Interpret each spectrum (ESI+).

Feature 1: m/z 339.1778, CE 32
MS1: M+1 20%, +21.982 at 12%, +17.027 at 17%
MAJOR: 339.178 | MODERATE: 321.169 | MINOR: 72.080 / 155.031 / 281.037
Best ion formula, uncertain: C16H28NaO6+. tR 8.1 min.
Assigned peaks: 339.178 = C16H28NaO6+ precursor | 321.169 = C16H26NaO5+ loss of H2O | 155.031 = C5H8NaO4+

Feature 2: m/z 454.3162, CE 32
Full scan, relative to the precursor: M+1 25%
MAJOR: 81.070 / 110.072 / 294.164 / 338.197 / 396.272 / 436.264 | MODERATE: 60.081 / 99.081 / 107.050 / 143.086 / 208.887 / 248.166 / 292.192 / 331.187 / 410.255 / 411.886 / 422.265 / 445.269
Fragments with one fitting formula: 99.081 C6H11O+, 81.070 C6H9+, 60.081 C3H10N+. tR 8.1 min.

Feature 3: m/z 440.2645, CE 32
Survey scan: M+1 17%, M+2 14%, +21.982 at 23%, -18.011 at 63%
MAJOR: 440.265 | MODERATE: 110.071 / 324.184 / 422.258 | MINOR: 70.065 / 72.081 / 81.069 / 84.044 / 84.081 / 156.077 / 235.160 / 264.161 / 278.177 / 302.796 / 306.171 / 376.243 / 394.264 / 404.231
Fragments with one fitting formula: 156.077 C6H10N3O2+, 110.071 C5H8N3+, 84.081 C5H10N+, 84.044 C4H6NO+, 81.069 C6H9+, 72.081 C4H10N+, 70.065 C4H8N+. tR 8.1 min.

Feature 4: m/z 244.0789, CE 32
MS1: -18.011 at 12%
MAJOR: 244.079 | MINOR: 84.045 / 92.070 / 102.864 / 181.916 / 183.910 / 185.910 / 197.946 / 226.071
Best ion formula, uncertain: C8H15NNaO6+. This scan alone may not settle the call. tR 8.3 min.

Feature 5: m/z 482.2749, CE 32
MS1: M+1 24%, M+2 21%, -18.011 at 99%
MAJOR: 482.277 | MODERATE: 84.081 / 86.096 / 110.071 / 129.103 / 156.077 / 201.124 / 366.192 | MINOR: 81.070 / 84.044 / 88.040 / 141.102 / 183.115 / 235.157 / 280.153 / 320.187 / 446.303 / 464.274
Fragments with one fitting formula: 156.077 C6H10N3O2+, 141.102 C7H13N2O+, 129.103 C6H13N2O+, 110.071 C5H8N3+, 88.040 C3H6NO2+, 86.096 C5H12N+, 84.081 C5H10N+, 84.044 C4H6NO+, 81.070 C6H9+. tR 8.3 min.

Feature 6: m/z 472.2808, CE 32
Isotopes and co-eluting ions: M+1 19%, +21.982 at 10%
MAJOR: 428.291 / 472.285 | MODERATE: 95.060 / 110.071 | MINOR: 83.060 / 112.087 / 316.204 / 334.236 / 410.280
Mass differences fit CO2 to 428.291. Fragments with one fitting formula: 110.071 C5H8N3+, 95.060 C5H7N2+. tR 8.2 min.

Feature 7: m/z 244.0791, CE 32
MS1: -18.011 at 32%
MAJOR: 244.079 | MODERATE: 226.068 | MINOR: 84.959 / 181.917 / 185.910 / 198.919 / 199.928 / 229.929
The ion is C8H15NNaO6+. tR 8.2 min.

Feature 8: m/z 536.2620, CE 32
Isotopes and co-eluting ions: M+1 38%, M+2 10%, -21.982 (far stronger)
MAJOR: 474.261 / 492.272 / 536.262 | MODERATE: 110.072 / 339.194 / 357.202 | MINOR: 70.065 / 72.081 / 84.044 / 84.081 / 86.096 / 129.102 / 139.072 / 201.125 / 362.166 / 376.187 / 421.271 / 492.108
C29H39NNaO7+; most likely C29H39NO7 as [M+Na]+. No structure assigned. tR 8.3 min.
Assigned peaks: 536.262 = C29H39NNaO7+ precursor | 492.272 = C28H39NNaO5+ loss of CO2 | 474.261 = C28H37NNaO4+ loss of CH2O3 | 421.271 = C26H38NaO3+ | 339.194 = C20H28NaO3+ | 201.125 = C12H18NaO+ | 86.096 = C5H12N+ | 84.081 = C5H10N+ | 84.044 = C4H6NO+ | 72.081 = C4H10N+ | 70.065 = C4H8N+

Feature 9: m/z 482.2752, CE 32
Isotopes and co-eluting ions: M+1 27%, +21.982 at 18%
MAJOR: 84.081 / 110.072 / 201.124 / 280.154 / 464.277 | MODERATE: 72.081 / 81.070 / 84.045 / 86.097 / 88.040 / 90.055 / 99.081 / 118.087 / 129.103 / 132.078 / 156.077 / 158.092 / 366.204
Fragments with one fitting formula: 158.092 C6H12N3O2+, 129.103 C6H13N2O+, 110.072 C5H8N3+, 99.081 C6H11O+, 90.055 C3H8NO2+, 88.040 C3H6NO2+, 86.097 C5H12N+, 84.081 C5H10N+, 84.045 C4H6NO+, 81.070 C6H9+, 72.081 C4H10N+. tR 8.1 min.

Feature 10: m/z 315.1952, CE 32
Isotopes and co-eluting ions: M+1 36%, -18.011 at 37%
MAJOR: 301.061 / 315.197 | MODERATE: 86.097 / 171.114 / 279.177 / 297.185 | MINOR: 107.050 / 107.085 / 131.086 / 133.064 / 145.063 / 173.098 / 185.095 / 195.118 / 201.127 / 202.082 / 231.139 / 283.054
Mass differences fit H2O to 297.185. Fragments with one fitting formula: 107.085 C8H11+, 107.050 C7H7O+, 86.097 C5H12N+. tR 8.2 min.

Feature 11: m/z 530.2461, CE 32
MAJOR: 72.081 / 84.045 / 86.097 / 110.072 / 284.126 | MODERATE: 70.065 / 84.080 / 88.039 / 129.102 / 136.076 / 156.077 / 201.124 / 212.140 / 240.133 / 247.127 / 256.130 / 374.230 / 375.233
Best ion formula, uncertain: C22H36N5O10+. The call may need more than this one scan. The spectrum may be mixed. tR 8.1 min.
Assigned peaks: 256.130 = C11H18N3O4+ | 212.140 = C10H18N3O2+ | 201.124 = C9H17N2O3+ | 156.077 = C6H10N3O2+ | 136.076 = C8H10NO+ | 129.102 = C6H13N2O+ | 110.072 = C5H8N3+ | 88.039 = C3H6NO2+ | 86.097 = C5H12N+ | 84.080 = C5H10N+ | 84.045 = C4H6NO+ | 72.081 = C4H10N+ | 70.065 = C4H8N+

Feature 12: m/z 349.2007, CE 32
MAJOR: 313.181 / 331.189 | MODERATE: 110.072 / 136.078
Best ion formula, uncertain: C20H29O5+. tR 8.2 min.

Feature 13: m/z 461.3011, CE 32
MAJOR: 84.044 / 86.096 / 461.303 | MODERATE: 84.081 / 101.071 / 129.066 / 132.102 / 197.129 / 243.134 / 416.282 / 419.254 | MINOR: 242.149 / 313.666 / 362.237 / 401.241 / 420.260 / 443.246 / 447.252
Best ion formula, uncertain: C26H41N2O5+. This scan alone may not settle the call. The spectrum may be mixed. tR 8.2 min.
Assigned peaks: 461.303 = C26H41N2O5+ precursor | 419.254 = C23H35N2O5+ loss of C3H6 | 243.134 = C11H19N2O4+ | 197.129 = C10H17N2O2+ | 132.102 = C6H14NO2+ | 129.066 = C5H9N2O2+ | 101.071 = C4H9N2O+ | 86.096 = C5H12N+ | 84.081 = C5H10N+ | 84.044 = C4H6NO+

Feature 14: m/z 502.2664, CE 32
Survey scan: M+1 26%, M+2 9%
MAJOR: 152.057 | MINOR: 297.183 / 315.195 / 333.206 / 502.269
Best ion formula, uncertain: C25H36N5O6+. tR 8.2 min.
Assigned peaks: 502.269 = C25H36N5O6+ precursor | 315.195 = C20H27O3+ | 152.057 = C5H6N5O+
Chance of each structure for C25H35N5O6 [M+H]+: O=C(CCCC=CCC1C(=O)CC(O)C1C=CC(O)CCCCCO)Nc1nc2[nH]cnc2c(=O)[nH]1 (in silico) (0.12) | something else (0.88)

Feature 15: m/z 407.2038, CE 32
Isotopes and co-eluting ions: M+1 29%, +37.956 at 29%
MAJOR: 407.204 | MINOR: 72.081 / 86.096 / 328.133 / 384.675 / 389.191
Fragments with one fitting formula: 86.096 C5H12N+, 72.081 C4H10N+. Formula candidates: C17H31N2O9+ 0.18. tR 8.1 min.

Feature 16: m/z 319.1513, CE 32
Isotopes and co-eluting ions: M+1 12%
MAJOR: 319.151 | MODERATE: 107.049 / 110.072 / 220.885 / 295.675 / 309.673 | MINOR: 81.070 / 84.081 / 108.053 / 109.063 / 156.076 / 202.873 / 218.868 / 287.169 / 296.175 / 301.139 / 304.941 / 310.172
Fragments with one fitting formula: 110.072 C5H8N3+, 107.049 C7H7O+, 84.081 C5H10N+, 81.070 C6H9+. tR 8.3 min.

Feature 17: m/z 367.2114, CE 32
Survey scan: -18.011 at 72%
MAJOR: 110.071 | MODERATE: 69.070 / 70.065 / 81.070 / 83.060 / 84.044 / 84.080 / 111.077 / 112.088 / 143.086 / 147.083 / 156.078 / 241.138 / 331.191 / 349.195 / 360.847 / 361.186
Mass differences fit 2 H2O to 331.191. Fragments with one fitting formula: 143.086 C11H11+, 110.071 C5H8N3+, 84.044 C4H6NO+, 83.060 C4H7N2+, 81.070 C6H9+, 70.065 C4H8N+, 69.070 C5H9+. tR 8.2 min.

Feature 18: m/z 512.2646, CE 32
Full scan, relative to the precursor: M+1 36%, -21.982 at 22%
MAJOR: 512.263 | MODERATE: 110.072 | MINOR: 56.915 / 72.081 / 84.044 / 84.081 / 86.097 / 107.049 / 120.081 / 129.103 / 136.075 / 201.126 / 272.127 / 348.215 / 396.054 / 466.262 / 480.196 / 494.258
Fragments with one fitting formula: 129.103 C6H13N2O+, 120.081 C8H10N+, 110.072 C5H8N3+, 107.049 C7H7O+, 86.097 C5H12N+, 84.081 C5H10N+, 84.044 C4H6NO+, 72.081 C4H10N+. tR 8.1 min.

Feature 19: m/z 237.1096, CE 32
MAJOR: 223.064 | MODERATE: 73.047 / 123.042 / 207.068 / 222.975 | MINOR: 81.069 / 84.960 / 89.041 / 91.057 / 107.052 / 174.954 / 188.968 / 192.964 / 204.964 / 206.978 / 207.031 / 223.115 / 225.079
Reads as siloxane background ion. The spectrum may be mixed. tR 8.1 min.

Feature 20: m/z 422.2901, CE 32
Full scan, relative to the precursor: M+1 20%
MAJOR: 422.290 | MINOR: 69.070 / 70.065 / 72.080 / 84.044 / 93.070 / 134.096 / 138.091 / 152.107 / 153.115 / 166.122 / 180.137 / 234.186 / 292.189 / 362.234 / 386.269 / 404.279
Best ion formula, uncertain: C24H40NO5+. tR 8.2 min.
Assigned peaks: 422.290 = C24H40NO5+ precursor | 404.279 = C24H38NO4+ loss of H2O | 386.269 = C24H36NO3+ loss of 2 H2O | 234.186 = C15H24NO+ | 166.122 = C10H16NO+ | 152.107 = C9H14NO+ | 138.091 = C8H12NO+ | 134.096 = C9H12N+ | 93.070 = C7H9+ | 84.044 = C4H6NO+ | 72.080 = C4H10N+ | 70.065 = C4H8N+ | 69.070 = C5H9+
Chance of each structure for C24H39NO5 [M+H]+: CN(CCO)CC(O)C1CCC2(O)C3=CC(=O)C4CCC(O)CC4(C)C3CCC12C (0.05) | COCCNC(C)C1CCC2(O)C3=CC(=O)C4CC(O)C(O)CC4(C)C3CCC12C (0.04) | CN(CCO)CC(O)C1CCC2(O)C3=CC(=O)C4CC(O)CCC4(C)C3CCC12C (0.04) | something else (0.87)

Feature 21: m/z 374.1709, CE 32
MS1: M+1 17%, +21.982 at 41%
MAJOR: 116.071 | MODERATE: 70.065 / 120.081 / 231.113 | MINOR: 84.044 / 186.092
Tentatively O=C1CCC(C(=O)NC(Cc2ccccc2)C(=O)N2CCCC2C(=O)O)N1 or a related isomer (C19H23N3O5, [M+H]+). tR 8.2 min.
Assigned peaks: 231.113 = C13H15N2O2+ | 120.081 = C8H10N+ | 116.071 = C5H10NO2+ | 84.044 = C4H6NO+ | 70.065 = C4H8N+
Chance of each structure: O=C1CCC(C(=O)NC(Cc2ccccc2)C(=O)N2CCCC2C(=O)O)N1 as [M+H]+ (0.62) | Glu-Phe-Pro, NC(CCC(=O)O)C(=O)NC(Cc1ccccc1)C(=O)N1CCCC1C(=O)O as [M+H-H2O]+ (0.08) | something else (0.30)

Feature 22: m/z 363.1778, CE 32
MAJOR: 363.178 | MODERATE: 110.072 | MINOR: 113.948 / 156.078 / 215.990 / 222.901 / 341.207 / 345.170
The ion is C18H28NaO6+. This scan alone may not settle the call. tR 8.2 min.

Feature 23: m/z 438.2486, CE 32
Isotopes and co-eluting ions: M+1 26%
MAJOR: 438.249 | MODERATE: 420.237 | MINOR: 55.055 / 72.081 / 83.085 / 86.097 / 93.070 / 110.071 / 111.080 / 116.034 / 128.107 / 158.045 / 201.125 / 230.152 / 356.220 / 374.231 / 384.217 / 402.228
Best ion formula, uncertain: C23H36NO7+. tR 8.2 min.
Assigned peaks: 438.249 = C23H36NO7+ precursor | 420.237 = C23H34NO6+ loss of H2O | 402.228 = C23H32NO5+ loss of 2 H2O | 384.217 = C23H30NO4+ loss of 3 H2O | 356.220 = C19H32O6+• | 158.045 = C6H8NO4+ | 128.107 = C7H14NO+ | 116.034 = C4H6NO3+ | 111.080 = C7H11O+ | 93.070 = C7H9+ | 86.097 = C5H12N+ | 83.085 = C6H11+ | 72.081 = C4H10N+ | 55.055 = C4H7+

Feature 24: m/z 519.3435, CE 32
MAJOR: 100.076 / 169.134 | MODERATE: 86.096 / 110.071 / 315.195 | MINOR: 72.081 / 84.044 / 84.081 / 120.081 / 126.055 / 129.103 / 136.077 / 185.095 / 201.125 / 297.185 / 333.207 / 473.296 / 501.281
Best ion formula, uncertain: C29H47N2O6+. The spectrum may be mixed. tR 8.2 min.
Assigned peaks: 333.207 = C20H29O4+ | 315.195 = C20H27O3+ | 169.134 = C9H17N2O+ | 129.103 = C6H13N2O+ | 100.076 = C5H10NO+ | 86.096 = C5H12N+ | 84.081 = C5H10N+ | 84.044 = C4H6NO+ | 72.081 = C4H10N+
Chance of each structure for C29H48N2O7 [M+H-H2O]+: C=CC1(C)CC(=O)C2(O)C(C)(O1)C(OC(=O)CCCN1CCN(C)CC1)C(O)C1C(C)(C)CCC(O)C12C (0.38) | something else (0.62)

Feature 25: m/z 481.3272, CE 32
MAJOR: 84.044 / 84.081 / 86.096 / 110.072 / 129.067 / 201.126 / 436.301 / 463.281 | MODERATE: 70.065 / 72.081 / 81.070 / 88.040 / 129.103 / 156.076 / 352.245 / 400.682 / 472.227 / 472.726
Best ion formula, uncertain: C26H45N2O6+. Another ion of the same compound would help confirm this. The spectrum may be mixed. tR 8.3 min.
Assigned peaks: 129.103 = C6H13N2O+ | 129.067 = C5H9N2O2+ | 88.040 = C3H6NO2+ | 86.096 = C5H12N+ | 84.081 = C5H10N+ | 84.044 = C4H6NO+ | 81.070 = C6H9+ | 72.081 = C4H10N+ | 70.065 = C4H8N+

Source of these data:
Species: Homo sapiens
Mass spectrometer: Thermo Q Exactive HF-X Orbitrap
Run details: clinical group: low semen quality; material: seminal plasma; birth outcome: Not-live birth; seminal quality: LSQ; chromatography: Reversed phase; Acquity UPLC HSS T3 C18 (100 x 2.1mm, 1.8um)
Study: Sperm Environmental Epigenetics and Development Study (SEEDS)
